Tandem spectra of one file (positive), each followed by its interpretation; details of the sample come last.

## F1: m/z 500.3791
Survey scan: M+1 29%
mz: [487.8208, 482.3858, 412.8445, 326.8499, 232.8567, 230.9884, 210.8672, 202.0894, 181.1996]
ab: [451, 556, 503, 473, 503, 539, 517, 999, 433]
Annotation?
The ion is C24H54NO9+. A better scan would help confirm this. Some main peaks are unassigned, so the spectrum may be mixed. tR 176 s. Collision energy 23.

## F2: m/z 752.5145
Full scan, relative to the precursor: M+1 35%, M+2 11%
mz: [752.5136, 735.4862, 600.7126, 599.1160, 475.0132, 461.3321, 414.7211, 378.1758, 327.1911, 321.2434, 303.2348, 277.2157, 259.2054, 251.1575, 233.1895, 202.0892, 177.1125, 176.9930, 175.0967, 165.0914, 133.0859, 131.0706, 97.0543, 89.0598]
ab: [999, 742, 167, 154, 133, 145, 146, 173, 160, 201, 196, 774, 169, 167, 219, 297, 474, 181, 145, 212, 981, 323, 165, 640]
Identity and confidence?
Ion formula probably C38H74NO13+. Confidence 0.79. tR 183 s. Collision energy 23.
Fragment ions: m/z 89.0598 C4H9O2+; m/z 131.0706 C6H11O3+; m/z 133.0859 C6H13O3+; m/z 165.0914 C10H13O2+; m/z 175.0967 C8H15O4+; m/z 177.1125 C8H17O4+; m/z 233.1895 C16H25O+; m/z 259.2054 C18H27O+; m/z 277.2157 C18H29O2+; m/z 321.2434 C20H33O3+; m/z 378.1758 C16H28NO9+; m/z 752.5136 C38H74NO13+ precursor

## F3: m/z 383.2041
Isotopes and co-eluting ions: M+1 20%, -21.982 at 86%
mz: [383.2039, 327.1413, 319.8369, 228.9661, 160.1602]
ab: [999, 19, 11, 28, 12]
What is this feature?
Ion formula probably C18H32NaO7+. tR 185 s. Collision energy 23.

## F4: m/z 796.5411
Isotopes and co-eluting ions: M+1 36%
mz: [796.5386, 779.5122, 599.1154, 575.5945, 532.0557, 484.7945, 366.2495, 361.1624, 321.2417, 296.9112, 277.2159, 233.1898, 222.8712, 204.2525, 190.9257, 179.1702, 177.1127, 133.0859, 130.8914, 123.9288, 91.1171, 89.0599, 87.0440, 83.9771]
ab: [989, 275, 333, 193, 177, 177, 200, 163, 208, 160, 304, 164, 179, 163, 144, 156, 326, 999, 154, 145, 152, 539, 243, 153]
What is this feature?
Ion formula probably C40H78NO14+. Confidence 0.61. tR 185 s. Collision energy 23.
Fragment ions: m/z 87.0440 C4H7O2+; m/z 89.0599 C4H9O2+; m/z 133.0859 C6H13O3+; m/z 177.1127 C8H17O4+; m/z 233.1898 C16H25O+; m/z 277.2159 C18H29O2+; m/z 321.2417 C20H33O3+; m/z 366.2495 C17H36NO7+; m/z 796.5386 C40H78NO14+ precursor
Structure candidates for C40H74O14 [M+NH4]+, most likely first: CCCCCCCCc1ccc(OCCOCCOCCOCCOCCOCCOCCOCCOCCOCCOCCOCCOCCO)cc1, p=0.11; Triton X-100.13, CC(C)(C)CC(C)(C)c1ccc(OCCOCCOCCOCCOCCOCCOCCOCCOCCOCCOCCOCCOCCO)cc1, p=0.06; none of these, p=0.83

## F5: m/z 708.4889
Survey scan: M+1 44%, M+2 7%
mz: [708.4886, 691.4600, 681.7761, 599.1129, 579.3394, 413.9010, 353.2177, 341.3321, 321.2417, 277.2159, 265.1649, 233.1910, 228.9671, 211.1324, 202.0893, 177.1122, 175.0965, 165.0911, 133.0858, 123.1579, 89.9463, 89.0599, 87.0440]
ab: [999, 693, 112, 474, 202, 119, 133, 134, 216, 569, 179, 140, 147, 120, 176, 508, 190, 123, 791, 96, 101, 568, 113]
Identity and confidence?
C36H70NO12+; most likely C36H66O12 as [M+NH4]+. No structure assigned. A better scan would help confirm this. Confidence 0.90. tR 186 s. Collision energy 23.
Fragment ions: m/z 87.0440 C4H7O2+; m/z 89.0599 C4H9O2+; m/z 133.0858 C6H13O3+; m/z 165.0911 C10H13O2+; m/z 175.0965 C8H15O4+; m/z 177.1122 C8H17O4+; m/z 211.1324 C12H19O3+; m/z 265.1649 C12H25O6+; m/z 277.2159 C18H29O2+; m/z 321.2417 C20H33O3+; m/z 353.2177 C16H33O8+; m/z 708.4886 C36H70NO12+ precursor
Structure candidates for C36H66O12 [M+NH4]+, most likely first: CCCCCCCCc1ccc(OCCOCCOCCOCCOCCOCCOCCOCCOCCOCCOCCO)cc1, p=0.34; Octoxynol-11, CC(C)(C)CC(C)(C)c1ccc(OCCOCCOCCOCCOCCOCCOCCOCCOCCOCCOCCO)cc1, p=0.29; none of these, p=0.37

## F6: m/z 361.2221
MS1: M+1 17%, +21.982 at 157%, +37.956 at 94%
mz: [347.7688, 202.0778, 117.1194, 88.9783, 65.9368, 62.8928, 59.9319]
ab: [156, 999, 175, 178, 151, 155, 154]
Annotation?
Ion formula probably C18H33O7+. Another ion of the same compound would help confirm this. Some main peaks are unassigned, so the spectrum may be mixed. tR 186 s. Collision energy 23.

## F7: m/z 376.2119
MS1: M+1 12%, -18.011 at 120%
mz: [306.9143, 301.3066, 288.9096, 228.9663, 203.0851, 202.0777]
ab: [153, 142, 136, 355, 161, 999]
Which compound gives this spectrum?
Ion formula probably C21H30NO5+. Another ion of the same compound would help confirm this. Confidence 0.71. tR 186 s. Collision energy 23.
Fragment ions: m/z 202.0777 C16H10+•; m/z 203.0851 C16H11+ (loss of C5H19NO5)

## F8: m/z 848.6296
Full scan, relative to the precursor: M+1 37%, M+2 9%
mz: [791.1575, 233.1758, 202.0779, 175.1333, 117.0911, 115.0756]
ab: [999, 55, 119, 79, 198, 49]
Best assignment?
Ion formula probably C42H90NO15+. Some main peaks are unassigned, so the spectrum may be mixed. tR 186 s. Collision energy 23.

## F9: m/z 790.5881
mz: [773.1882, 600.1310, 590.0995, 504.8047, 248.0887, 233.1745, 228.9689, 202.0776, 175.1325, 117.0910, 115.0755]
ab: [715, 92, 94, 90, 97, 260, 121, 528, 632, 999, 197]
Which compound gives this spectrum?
C39H84NO14+; most likely C39H80O14 as [M+NH4]+. No structure assigned. Confidence 0.71. The spectrum may be mixed. tR 188 s. Collision energy 23.
Fragment ions: m/z 115.0755 C6H11O2+; m/z 117.0910 C6H13O2+; m/z 175.1325 C9H19O3+; m/z 202.0776 C16H10+•; m/z 233.1745 C12H25O4+
Structure candidates for C39H80O14 [M+NH4]+, most likely first: CC(O)COC(C)COC(C)COC(C)COC(C)COC(C)COC(C)COC(C)COC(C)COC(C)COC(C)COC(C)COC(C)CO, p=0.40; none of these, p=0.60

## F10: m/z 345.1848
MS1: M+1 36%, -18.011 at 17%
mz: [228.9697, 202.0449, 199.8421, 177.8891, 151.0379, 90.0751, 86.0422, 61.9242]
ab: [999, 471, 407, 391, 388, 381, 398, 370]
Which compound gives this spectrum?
Ion formula probably C24H25O2+. A better scan would help confirm this. Some main peaks are unassigned, so the spectrum may be mixed. tR 190 s. Collision energy 23.

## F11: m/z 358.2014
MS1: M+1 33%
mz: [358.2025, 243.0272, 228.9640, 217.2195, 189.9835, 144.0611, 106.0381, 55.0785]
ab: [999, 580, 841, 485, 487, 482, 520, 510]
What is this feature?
Ion formula probably C21H28NO4+. A better scan would help confirm this. tR 190 s. Collision energy 23.

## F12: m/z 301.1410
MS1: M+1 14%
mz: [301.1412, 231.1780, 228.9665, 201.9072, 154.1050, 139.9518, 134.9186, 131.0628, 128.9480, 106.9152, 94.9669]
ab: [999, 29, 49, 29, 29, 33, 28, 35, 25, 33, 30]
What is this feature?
The ion is C16H22NaO4+. A better scan would help confirm this. tR 192 s. Collision energy 23.

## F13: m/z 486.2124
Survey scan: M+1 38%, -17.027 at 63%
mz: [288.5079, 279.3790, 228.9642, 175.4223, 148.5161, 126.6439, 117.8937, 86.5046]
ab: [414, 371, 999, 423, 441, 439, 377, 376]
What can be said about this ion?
Ion formula probably C26H32NO8+. Another ion of the same compound would help confirm this. Some main peaks are unassigned, so the spectrum may be mixed. tR 193 s. Collision energy 23.

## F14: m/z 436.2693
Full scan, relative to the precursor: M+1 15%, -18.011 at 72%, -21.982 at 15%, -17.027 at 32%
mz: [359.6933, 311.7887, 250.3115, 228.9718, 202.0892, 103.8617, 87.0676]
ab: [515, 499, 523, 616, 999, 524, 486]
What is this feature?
Ion formula probably C24H38NO6+. Another ion of the same compound would help confirm this. Some main peaks are unassigned, so the spectrum may be mixed. tR 193 s. Collision energy 23.

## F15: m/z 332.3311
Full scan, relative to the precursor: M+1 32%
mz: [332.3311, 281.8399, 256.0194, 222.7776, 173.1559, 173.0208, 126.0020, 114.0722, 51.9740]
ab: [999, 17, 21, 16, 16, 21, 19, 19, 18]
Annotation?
Ion formula probably C23H42N+. A better scan would help confirm this. tR 194 s. Collision energy 23.

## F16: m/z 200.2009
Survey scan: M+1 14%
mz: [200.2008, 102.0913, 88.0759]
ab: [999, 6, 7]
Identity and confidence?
[M+H]+ of C12H25NO; a weak lead is Dodecanamide, CCCCCCCCCCCC(N)=O or something close to it. Confidence 0.60. tR 194 s. Collision energy 23.
Fragment ions: m/z 88.0759 C4H10NO+ (loss of C8H16); m/z 102.0913 C5H12NO+ (loss of C7H14); m/z 200.2008 C12H26NO+ precursor
Structure candidates for C12H25NO [M+H]+, most likely first: Dodecanamide, CCCCCCCCCCCC(N)=O, p=0.60; none of these, p=0.40

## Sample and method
Species: Homo sapiens
Instrument: Thermo Orbitrap Exploris 240
Study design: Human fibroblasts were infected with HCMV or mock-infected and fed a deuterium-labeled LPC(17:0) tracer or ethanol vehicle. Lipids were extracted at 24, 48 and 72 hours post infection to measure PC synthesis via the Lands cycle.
Time: 72 hours post infection
Strain: HFF-hTERT fibroblasts
Material: cultured fibroblast cells
Treatment: mock infection
Project: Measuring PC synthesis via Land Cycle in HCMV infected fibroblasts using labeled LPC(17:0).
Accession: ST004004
